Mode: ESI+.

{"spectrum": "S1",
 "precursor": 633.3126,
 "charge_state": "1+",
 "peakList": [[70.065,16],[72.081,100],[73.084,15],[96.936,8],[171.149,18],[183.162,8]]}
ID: Small ions: 171.149 C9H19N2O+, 72.081 C4H10N+, 70.065 C4H8N+. Retention 3.6 min. Energy setting: 50.

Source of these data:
Mass spectrometer: Thermo Orbitrap Exploris 240
Sample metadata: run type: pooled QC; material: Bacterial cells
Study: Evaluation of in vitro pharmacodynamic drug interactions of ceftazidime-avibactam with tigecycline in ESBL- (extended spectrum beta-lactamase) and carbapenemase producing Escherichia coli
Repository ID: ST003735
